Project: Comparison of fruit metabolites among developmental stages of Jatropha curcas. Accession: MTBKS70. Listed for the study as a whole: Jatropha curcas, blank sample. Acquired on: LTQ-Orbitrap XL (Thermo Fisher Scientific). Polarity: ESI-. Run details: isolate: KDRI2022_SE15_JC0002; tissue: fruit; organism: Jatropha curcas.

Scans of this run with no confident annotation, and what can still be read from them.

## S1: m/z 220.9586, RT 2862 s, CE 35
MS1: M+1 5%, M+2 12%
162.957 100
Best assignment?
The ion is C8H5Cl2O3-. What was isolated is the M+2 isotope of that ion.

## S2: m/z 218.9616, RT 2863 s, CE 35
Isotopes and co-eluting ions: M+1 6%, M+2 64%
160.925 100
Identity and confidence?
The ion is C8H5Cl2O3-. This scan alone may not settle the call. Some main peaks are unassigned, so the spectrum may be mixed.

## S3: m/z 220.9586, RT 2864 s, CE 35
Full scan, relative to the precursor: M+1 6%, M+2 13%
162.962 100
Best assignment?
The ion is C8H5Cl2O3-. What was isolated is the M+2 isotope of that ion.

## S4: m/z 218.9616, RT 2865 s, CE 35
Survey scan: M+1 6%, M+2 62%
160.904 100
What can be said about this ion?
Tentative composition C8H5Cl2O3-. This scan alone may not settle the call. Some main peaks are unassigned, so the spectrum may be mixed.

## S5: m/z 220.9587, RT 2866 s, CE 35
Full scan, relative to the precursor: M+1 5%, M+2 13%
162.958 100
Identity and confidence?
The ion is C8H5Cl2O3-. What was isolated is the M+2 isotope of that ion.

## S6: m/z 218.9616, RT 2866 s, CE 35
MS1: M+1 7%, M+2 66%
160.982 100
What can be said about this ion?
Tentative composition C8H5Cl2O3-. Some main peaks are unassigned, so the spectrum may be mixed.

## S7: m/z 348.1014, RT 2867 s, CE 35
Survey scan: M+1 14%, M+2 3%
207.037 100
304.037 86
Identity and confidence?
[M-H]- of C16H19N3O4S; a weak lead is Ampicillin, CC1(C)SC2C(NC(=O)C(N)c3ccccc3)C(=O)N2C1C(=O)O or something close to it. This scan alone may not settle the call. (p = 0.56).
Chance of each structure for C16H19N3O4S [M-H]-: Ampicillin, CC1(C)SC2C(NC(=O)C(N)c3ccccc3)C(=O)N2C1C(=O)O (56%); CC1(C)SC2CN(NC(=O)Cc3ccccc3)C(=O)N2C1C(=O)O (3%); CC1(C(=O)O)CSC2C(NC(=O)C(N)c3ccccc3)C(=O)N2C1 (3%); other (38%)
Assigned peaks: 304.037 = C13H10N3O4S- (loss of C3H8)

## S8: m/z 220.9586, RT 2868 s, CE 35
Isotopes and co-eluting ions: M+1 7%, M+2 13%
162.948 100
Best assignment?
The ion is C8H5Cl2O3-. What was isolated is the M+2 isotope of that ion.

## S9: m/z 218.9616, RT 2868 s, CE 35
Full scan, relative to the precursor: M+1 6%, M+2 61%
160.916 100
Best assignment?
Tentative composition C8H5Cl2O3-. This scan alone may not settle the call. Some main peaks are unassigned, so the spectrum may be mixed.

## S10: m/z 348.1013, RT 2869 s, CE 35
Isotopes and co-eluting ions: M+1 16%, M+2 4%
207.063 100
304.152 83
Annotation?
Tentative composition C16H18N3O4S-. This scan alone may not settle the call. Some main peaks are unassigned, so the spectrum may be mixed.

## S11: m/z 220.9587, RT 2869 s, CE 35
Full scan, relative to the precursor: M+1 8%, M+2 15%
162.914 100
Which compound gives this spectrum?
The ion is C8H5Cl2O3-. What was isolated is the M+2 isotope of that ion.

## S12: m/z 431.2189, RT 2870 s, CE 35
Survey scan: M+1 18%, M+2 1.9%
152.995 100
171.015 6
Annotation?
Tentatively the lipid LPA 18:3 (C21H37O7P, [M-H]-). This scan alone may not settle the call. (p = 0.66).
Assigned peaks: 152.995 = C3H6O5P-

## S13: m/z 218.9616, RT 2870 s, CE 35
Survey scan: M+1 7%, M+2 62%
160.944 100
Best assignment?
Tentative composition C8H5Cl2O3-. This scan alone may not settle the call. Some main peaks are unassigned, so the spectrum may be mixed.

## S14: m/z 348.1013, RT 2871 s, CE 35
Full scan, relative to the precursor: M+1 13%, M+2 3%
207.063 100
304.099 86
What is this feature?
Tentative composition C16H18N3O4S-. This scan alone may not settle the call. Some main peaks are unassigned, so the spectrum may be mixed.

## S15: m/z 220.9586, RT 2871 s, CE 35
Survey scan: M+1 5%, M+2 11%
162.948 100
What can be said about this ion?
The ion is C8H5Cl2O3-. What was isolated is the M+2 isotope of that ion.

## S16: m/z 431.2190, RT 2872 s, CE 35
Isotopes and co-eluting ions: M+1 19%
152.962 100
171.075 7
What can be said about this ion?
Tentative composition C21H36O7P-. This scan alone may not settle the call. Some main peaks are unassigned, so the spectrum may be mixed.

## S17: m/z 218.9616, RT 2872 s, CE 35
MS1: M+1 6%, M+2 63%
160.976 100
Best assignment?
Tentative composition C8H5Cl2O3-. This scan alone may not settle the call. Some main peaks are unassigned, so the spectrum may be mixed.

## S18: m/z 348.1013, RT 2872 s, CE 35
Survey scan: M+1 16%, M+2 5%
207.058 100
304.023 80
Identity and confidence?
[M-H]- of C16H19N3O4S; a weak lead is Ampicillin, CC1(C)SC2C(NC(=O)C(N)c3ccccc3)C(=O)N2C1C(=O)O or something close to it. (p = 0.64).
Chance of each structure for C16H19N3O4S [M-H]-: Ampicillin, CC1(C)SC2C(NC(=O)C(N)c3ccccc3)C(=O)N2C1C(=O)O (49%); Penicillin T, CC1(C)SC2C(NC(=O)Cc3ccc(N)cc3)C(=O)N2C1C(=O)O (3%); other (48%)
Assigned peaks: 207.058 = C13H7N2O-

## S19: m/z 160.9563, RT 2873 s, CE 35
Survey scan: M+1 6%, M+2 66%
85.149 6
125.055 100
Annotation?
Tentative composition C6H3Cl2O-. May be an in-source fragment. Some main peaks are unassigned, so the spectrum may be mixed.

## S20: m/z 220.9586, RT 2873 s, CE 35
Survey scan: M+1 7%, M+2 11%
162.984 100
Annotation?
Tentative composition C8H5Cl2O3-. What was isolated is the M+2 isotope of that ion.

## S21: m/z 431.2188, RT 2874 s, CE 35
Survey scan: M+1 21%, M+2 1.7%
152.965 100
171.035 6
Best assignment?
Tentative composition C21H36O7P-. This scan alone may not settle the call. Some main peaks are unassigned, so the spectrum may be mixed.

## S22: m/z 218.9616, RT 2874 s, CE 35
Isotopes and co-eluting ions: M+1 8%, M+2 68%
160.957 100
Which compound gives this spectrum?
The ion is C8H5Cl2O3-. Class: Benzene and substituted derivatives. (p = 0.98).
Assigned peaks: 160.957 = C6H3Cl2O- (loss of C2H2O2)

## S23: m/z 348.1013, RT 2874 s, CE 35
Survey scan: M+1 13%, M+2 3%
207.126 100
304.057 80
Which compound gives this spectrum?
Tentative composition C16H18N3O4S-. This scan alone may not settle the call.

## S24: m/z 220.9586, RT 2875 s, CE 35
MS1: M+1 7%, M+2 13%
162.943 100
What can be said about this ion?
Tentative composition C8H5Cl2O3-. What was isolated is the M+2 isotope of that ion.

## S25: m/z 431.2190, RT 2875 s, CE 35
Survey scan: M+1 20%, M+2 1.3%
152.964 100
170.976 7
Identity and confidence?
Tentative composition C21H36O7P-. This scan alone may not settle the call. Some main peaks are unassigned, so the spectrum may be mixed.

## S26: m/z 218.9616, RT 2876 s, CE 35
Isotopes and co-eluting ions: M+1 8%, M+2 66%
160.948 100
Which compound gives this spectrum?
Tentative composition C8H5Cl2O3-. Some main peaks are unassigned, so the spectrum may be mixed.

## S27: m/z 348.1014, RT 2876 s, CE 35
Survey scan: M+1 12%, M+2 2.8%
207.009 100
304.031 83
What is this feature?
[M-H]- of C16H19N3O4S; a weak lead is Ampicillin, CC1(C)SC2C(NC(=O)C(N)c3ccccc3)C(=O)N2C1C(=O)O or something close to it. This scan alone may not settle the call. (p = 0.56).
Chance of each structure for C16H19N3O4S [M-H]-: Ampicillin, CC1(C)SC2C(NC(=O)C(N)c3ccccc3)C(=O)N2C1C(=O)O (56%); CC1(C)SC2CN(NC(=O)Cc3ccccc3)C(=O)N2C1C(=O)O (3%); CC1(C(=O)O)CSC2C(NC(=O)C(N)c3ccccc3)C(=O)N2C1 (3%); other (38%)

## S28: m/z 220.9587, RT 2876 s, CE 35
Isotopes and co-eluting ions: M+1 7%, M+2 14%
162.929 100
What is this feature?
The ion is C8H5Cl2O3-. What was isolated is the M+2 isotope of that ion.

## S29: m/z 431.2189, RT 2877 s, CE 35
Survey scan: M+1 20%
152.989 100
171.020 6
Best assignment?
Tentatively the lipid LPA 18:3 (C21H37O7P, [M-H]-). This scan alone may not settle the call. (p = 0.66)

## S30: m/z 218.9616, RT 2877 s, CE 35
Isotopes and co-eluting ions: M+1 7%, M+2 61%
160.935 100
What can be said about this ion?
Tentative composition C8H5Cl2O3-. Some main peaks are unassigned, so the spectrum may be mixed.

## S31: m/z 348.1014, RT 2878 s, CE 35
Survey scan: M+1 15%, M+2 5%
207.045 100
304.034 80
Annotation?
[M-H]- of C16H19N3O4S; a weak lead is Ampicillin, CC1(C)SC2C(NC(=O)C(N)c3ccccc3)C(=O)N2C1C(=O)O or something close to it. This scan alone may not settle the call. (p = 0.56).
Chance of each structure for C16H19N3O4S [M-H]-: Ampicillin, CC1(C)SC2C(NC(=O)C(N)c3ccccc3)C(=O)N2C1C(=O)O (56%); CC1(C)SC2CN(NC(=O)Cc3ccccc3)C(=O)N2C1C(=O)O (3%); CC1(C(=O)O)CSC2C(NC(=O)C(N)c3ccccc3)C(=O)N2C1 (3%); other (38%)

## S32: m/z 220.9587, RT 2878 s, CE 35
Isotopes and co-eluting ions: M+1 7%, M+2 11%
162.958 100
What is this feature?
The ion is C8H5Cl2O3-. What was isolated is the M+2 isotope of that ion.

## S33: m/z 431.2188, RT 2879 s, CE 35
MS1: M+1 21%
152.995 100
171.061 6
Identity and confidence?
Probably LPA 18:3, C21H37O7P, as [M-H]-. (p = 0.70).
Assigned peaks: 152.995 = C3H6O5P-

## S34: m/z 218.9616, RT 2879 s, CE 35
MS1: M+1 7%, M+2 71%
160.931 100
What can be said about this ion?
Tentative composition C8H5Cl2O3-. Some main peaks are unassigned, so the spectrum may be mixed.
